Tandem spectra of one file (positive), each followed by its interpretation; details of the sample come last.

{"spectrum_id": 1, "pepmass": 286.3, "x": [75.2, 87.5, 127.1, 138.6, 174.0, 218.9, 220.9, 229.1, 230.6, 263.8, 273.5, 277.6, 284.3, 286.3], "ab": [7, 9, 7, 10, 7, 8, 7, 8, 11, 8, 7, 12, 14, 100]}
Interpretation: Ion formula probably C18H40NO+. This scan alone may not settle the call. Elutes at 419 s.

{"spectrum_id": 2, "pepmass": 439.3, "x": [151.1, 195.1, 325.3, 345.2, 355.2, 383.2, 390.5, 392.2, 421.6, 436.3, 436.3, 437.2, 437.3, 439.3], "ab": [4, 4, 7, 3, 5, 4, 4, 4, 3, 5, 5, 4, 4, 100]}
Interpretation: Ion formula probably C26H44N2NaO2+. This ion alone may not settle the call. Elutes at 452 s.

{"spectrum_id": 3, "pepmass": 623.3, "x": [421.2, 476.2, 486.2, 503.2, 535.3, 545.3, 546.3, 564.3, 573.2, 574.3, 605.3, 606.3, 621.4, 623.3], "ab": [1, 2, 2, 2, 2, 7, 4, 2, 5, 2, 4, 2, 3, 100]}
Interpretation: Ion C36H39N4O6+, likely [M+H]+ of C36H38N4O6; structure open. Class: Tetrapyrroles and derivatives. This scan alone may not settle the call. Confidence 0.90. Elutes at 557 s.

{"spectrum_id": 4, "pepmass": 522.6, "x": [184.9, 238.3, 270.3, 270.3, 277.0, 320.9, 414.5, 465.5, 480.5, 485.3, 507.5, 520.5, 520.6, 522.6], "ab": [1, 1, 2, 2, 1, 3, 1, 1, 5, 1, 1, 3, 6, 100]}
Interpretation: Ion formula probably C36H76N+. This scan alone may not settle the call. Elutes at 711 s.

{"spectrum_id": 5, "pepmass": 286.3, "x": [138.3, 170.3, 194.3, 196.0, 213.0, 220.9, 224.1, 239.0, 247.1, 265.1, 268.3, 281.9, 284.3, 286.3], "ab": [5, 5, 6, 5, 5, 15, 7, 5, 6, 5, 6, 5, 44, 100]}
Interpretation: Ion formula probably C18H40NO+. This scan alone may not settle the call. Elutes at 544 s.

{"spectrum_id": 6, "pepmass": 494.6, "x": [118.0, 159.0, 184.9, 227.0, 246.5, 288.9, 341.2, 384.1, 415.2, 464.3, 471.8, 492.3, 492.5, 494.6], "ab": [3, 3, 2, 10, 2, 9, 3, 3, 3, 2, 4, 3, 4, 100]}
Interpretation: Ion formula probably C34H72N+. This scan alone may not settle the call. Elutes at 587 s.

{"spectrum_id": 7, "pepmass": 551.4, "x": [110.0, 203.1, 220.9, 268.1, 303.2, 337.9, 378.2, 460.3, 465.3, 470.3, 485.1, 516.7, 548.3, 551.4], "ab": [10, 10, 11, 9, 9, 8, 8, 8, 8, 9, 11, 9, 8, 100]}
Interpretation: Ion formula C29H52NaO8+; adduct and structure open. This ion alone may not settle the call. Elutes at 384 s.

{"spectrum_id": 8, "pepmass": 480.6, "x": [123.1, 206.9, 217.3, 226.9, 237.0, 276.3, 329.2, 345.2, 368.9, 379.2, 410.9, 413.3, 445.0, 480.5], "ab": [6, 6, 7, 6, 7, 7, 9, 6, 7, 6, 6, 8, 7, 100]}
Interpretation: Ion formula probably C33H70N+. This scan alone may not settle the call. Elutes at 622 s.

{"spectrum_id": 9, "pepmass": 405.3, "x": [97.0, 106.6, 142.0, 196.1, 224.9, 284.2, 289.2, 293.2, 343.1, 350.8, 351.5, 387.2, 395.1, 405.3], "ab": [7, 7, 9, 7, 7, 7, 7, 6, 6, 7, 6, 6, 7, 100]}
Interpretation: Ion formula probably C24H37O5+. This scan alone may not settle the call. Elutes at 368 s.

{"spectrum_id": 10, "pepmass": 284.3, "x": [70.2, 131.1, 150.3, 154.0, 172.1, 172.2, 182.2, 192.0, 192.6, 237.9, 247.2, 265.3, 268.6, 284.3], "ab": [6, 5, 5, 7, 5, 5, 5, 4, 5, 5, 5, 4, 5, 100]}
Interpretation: Ion formula probably C18H38NO+. This scan alone may not settle the call. Elutes at 541 s.

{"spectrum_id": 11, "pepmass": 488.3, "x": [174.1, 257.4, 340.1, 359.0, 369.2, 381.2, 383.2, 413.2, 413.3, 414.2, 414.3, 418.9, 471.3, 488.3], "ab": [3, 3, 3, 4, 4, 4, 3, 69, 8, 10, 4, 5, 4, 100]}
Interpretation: Ion formula C26H43NNaO6+; adduct and structure open. This scan alone may not settle the call. Elutes at 184 s.

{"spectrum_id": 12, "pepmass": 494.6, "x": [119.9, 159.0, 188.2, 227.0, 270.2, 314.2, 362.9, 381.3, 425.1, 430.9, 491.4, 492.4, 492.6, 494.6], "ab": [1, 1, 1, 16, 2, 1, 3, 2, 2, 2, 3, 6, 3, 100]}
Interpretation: Ion formula probably C34H72N+. This scan alone may not settle the call. Elutes at 636 s.

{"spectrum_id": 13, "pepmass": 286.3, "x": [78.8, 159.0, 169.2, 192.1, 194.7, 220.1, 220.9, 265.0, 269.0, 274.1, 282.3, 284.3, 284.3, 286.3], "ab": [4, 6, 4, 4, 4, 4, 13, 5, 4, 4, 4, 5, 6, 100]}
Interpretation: Ion formula probably C18H40NO+. This scan alone may not settle the call. Elutes at 518 s.

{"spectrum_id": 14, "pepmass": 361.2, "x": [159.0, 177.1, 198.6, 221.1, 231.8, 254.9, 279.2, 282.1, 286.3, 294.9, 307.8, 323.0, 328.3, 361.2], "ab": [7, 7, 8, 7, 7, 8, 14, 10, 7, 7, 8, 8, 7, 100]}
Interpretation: Ion formula probably C22H33O4+. This scan alone may not settle the call. Elutes at 347 s.

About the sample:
Species: Cyanobacteria
MS platform: maXis
Preparation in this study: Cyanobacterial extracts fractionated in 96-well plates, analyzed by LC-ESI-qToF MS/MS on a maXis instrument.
Method: LC-ESI-qToF MS/MS, maXis
Dataset: Cyanobacteria
